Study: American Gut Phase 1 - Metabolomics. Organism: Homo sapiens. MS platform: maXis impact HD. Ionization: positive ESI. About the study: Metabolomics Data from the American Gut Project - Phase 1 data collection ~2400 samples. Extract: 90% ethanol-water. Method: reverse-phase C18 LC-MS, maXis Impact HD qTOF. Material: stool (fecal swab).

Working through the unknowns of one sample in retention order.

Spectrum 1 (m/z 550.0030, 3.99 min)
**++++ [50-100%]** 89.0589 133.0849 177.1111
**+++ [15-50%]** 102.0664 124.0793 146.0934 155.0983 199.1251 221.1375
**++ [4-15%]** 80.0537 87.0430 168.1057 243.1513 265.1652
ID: By mass alone: 89.0589 C4H9O2+, 87.0430 C4H7O2+. Commonly read as 89.0589 (polyethylene glycol unit), though other structures fit.

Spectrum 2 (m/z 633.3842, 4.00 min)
**++++ [50-100%]** 89.0590 [C4H9O2+] 133.0852 [C6H13O3+] 177.1114
**+++ [15-50%]** 155.0976 221.1356 [C10H21O5+]
**++ [4-15%]** 87.0430 [C4H7O2+] 101.0577 [C5H9O2+] 102.0662 131.0701 [C6H11O3+] 134.0873 145.0855 [C7H13O3+] 199.1251 243.1498 265.1678
ID: Best ion formula, uncertain: C32H57O12+. A better scan would help confirm this.

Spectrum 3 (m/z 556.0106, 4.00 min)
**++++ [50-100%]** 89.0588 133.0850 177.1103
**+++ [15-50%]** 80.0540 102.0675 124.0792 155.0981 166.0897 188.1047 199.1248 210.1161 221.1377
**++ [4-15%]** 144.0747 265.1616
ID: By mass alone: 89.0588 C4H9O2+. Commonly read as 89.0588 (polyethylene glycol unit), though other structures fit.

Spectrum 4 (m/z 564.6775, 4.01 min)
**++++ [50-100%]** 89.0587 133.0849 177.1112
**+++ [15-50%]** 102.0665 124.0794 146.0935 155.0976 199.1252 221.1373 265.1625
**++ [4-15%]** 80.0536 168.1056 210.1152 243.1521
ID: By mass alone: 89.0587 C4H9O2+. Commonly read as 89.0587 (polyethylene glycol unit), though other structures fit.

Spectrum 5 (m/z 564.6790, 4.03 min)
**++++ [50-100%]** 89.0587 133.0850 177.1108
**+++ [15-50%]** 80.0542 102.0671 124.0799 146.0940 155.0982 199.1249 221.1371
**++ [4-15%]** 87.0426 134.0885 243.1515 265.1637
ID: By mass alone: 89.0587 C4H9O2+, 87.0426 C4H7O2+. Commonly read as 89.0587 (polyethylene glycol unit), though other structures fit.

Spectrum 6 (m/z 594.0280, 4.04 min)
**++++ [50-100%]** 89.0582 133.0847 177.1113
**+++ [15-50%]** 102.0667 124.0794 146.0926 [C5H12N3O2+] 155.0980 199.1249 221.1365
**++ [4-15%]** 80.0534 87.0433 [C4H7O2+] 232.1289 243.1511 265.1620
ID: Best ion formula, uncertain: C25H20BrF3N3O4S+. Another ion of the same compound would help confirm this.

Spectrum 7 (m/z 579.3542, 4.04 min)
**++++ [50-100%]** 89.0586 133.0848 177.1111
**+++ [15-50%]** 80.0550 87.0422 [C4H7O2+] 102.0665 124.0799 146.0936 155.0979 199.1259 221.1375
**++ [4-15%]** 134.0881 188.1020 243.1550
ID: Best ion formula, uncertain: C32H51O9+. A better scan would help confirm this.

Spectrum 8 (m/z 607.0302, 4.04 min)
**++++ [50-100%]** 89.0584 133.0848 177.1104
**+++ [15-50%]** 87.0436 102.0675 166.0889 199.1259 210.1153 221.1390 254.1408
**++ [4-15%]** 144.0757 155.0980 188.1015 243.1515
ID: By mass alone: 89.0584 C4H9O2+, 87.0436 C4H7O2+. Commonly read as 89.0584 (polyethylene glycol unit), though other structures fit.

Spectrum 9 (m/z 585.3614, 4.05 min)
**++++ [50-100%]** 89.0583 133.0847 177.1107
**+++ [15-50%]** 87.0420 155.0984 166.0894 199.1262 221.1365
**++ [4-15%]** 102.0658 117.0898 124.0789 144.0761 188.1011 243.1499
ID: By mass alone: 89.0583 C4H9O2+, 87.0420 C4H7O2+. Commonly read as 89.0583 (polyethylene glycol unit), though other structures fit.

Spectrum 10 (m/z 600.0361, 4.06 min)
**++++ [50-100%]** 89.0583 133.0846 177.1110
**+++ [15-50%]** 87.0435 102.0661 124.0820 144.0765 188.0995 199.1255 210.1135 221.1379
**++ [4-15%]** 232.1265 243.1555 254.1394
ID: By mass alone: 89.0583 C4H9O2+, 87.0435 C4H7O2+. Commonly read as 89.0583 (polyethylene glycol unit), though other structures fit.

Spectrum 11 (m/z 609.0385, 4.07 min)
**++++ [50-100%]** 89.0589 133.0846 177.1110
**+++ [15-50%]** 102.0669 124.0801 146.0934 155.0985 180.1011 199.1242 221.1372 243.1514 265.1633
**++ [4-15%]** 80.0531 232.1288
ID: By mass alone: 89.0589 C4H9O2+. Commonly read as 89.0589 (polyethylene glycol unit), though other structures fit.

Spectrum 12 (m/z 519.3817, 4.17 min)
**++++ [50-100%]** 519.3775 [precursor]
**+++ [15-50%]** 89.0581 133.0840 177.1127
**++ [4-15%]** 124.0765 [C7H10NO+] 146.0917 147.1112 [C6H15N2O2+] 155.0994 199.1217 [C13H15N2+] 243.1489 [C15H19N2O+] 355.2714 [C23H35N2O+] 503.3836 517.3030 517.3663
ID: The ion is C30H51N2O5+. A better scan would help confirm this.
Structure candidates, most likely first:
- 0.20 CC(CCC(=O)NC(CCCCN)C(=O)O)C12CCC3C4C(O)CC5CC(O)CCC5(C)C4CCC31C2 as [M+H]+
- 0.09 Lys-bMCA, CC(CCC(=O)NC(CCCCN)C(=O)O)C1CCC2C3C(O)C(O)C4CC(O)CCC4(C)C3CCC12C as [M+H-H2O]+ (in silico)
- 0.71 not listed

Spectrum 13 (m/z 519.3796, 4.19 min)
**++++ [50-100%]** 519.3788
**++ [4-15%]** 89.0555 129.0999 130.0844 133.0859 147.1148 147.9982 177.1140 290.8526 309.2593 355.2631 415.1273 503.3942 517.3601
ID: The ion is C30H51N2O5+. A better scan would help confirm this.

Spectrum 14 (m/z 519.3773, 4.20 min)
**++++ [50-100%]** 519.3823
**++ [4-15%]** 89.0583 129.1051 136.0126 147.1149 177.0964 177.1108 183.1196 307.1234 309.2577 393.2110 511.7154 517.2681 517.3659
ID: The ion is C30H51N2O5+. A better scan would help confirm this.

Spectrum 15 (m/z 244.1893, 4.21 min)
**++++ [50-100%]** 226.1779 [C13H24NO2+ (loss of H2O)]
**+++ [15-50%]** 121.1020 [C9H13+] 180.1772 227.1823
**++ [4-15%]** 93.0685 [C7H9+] 95.0871 111.0758 125.0919 135.1163 [C10H15+] 163.1485 [C12H19+ (loss of CH7NO3)] 173.0185 173.1324 [C13H17+ (loss of H9NO3)] 227.0755 239.9519
ID: Ion C13H26NO3+, likely [M+H]+ of C13H25NO3; structure open. A better scan would help confirm this.
Structure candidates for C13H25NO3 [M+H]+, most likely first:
- 0.22 N-Undecanoylglycine, CCCCCCCCCCC(=O)NCC(=O)O
- 0.78 not listed
